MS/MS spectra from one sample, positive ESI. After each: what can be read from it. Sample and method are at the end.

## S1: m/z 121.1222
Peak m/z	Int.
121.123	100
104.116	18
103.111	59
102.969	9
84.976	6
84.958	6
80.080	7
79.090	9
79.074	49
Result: Mass differences fit H2O to 103.111. Low-mass fragments fit 103.111 C6H15O+. It comes off at 114 s.

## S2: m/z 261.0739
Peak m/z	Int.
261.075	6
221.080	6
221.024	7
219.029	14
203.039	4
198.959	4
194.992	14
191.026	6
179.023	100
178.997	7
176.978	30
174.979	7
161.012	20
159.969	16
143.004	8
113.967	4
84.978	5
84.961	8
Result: Reads as metal adduct ion. It comes off at 115 s.

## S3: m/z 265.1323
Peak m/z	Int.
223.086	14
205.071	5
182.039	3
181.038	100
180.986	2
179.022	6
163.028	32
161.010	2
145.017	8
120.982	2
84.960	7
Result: Reads as metal adduct ion. It comes off at 107 s.

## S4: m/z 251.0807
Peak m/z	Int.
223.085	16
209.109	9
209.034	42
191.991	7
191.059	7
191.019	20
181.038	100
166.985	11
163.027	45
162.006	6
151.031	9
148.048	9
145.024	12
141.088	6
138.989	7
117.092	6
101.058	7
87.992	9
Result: Mass differences fit CO to 223.085, C3H6 to 209.034. It comes off at 108 s.

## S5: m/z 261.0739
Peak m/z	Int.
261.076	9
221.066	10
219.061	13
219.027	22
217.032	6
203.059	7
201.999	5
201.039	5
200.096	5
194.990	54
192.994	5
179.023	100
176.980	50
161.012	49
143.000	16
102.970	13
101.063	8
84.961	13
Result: Reads as metal adduct ion. It comes off at 116 s.

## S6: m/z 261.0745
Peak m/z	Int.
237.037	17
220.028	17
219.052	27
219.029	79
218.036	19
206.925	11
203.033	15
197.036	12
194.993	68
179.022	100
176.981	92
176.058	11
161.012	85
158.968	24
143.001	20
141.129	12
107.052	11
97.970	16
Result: Reads as metal adduct ion. It comes off at 117 s.

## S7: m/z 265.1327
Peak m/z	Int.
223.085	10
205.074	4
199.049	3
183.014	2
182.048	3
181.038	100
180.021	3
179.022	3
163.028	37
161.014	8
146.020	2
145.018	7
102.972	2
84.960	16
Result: Reads as metal adduct ion. It comes off at 115 s.

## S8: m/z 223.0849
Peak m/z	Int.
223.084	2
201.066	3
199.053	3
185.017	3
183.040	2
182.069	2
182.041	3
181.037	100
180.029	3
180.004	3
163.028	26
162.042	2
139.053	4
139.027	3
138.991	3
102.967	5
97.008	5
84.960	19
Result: Reads as metal adduct ion. It comes off at 116 s.

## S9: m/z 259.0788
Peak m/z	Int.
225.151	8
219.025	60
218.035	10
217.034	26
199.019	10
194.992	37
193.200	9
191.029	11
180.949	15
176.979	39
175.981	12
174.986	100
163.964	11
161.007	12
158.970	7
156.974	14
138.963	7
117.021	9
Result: Probably not a sample metabolite as such: iron adduct ion, FeC11H23OS+. It comes off at 105 s.

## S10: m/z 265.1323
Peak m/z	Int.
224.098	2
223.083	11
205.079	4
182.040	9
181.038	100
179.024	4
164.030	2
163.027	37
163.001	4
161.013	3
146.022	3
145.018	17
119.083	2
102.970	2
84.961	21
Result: Reads as metal adduct ion. It comes off at 106 s.

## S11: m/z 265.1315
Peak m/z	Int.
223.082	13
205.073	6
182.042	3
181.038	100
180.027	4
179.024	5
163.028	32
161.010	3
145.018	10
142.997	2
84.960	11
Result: Reads as metal adduct ion. It comes off at 105 s.

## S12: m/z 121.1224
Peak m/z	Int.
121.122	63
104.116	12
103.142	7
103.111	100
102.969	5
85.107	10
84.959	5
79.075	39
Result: Mass differences fit H2O to 103.111, C3H6 to 79.075. Low-mass fragments fit 103.111 C6H15O+. It comes off at 113 s.

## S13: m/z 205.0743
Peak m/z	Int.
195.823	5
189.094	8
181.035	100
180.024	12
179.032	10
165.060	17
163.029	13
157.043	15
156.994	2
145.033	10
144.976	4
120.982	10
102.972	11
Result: Reads as metal adduct ion. A better scan would help confirm this. It comes off at 117 s.

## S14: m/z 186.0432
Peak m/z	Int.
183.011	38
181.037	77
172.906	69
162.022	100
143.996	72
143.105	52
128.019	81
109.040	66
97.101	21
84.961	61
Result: Mass differences fit C3H6 to 143.996. It comes off at 101 s.

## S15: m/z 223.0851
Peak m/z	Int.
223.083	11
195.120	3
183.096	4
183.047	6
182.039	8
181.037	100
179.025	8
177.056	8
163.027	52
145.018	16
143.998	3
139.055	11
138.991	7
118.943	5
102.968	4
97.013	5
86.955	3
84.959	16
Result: Reads as metal adduct ion. It comes off at 117 s.

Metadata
Instrument: maXis
Method: C18 reverse phase, ESI positive, maXis
Run type: blank
Title: Shiseido skin samples
Accession: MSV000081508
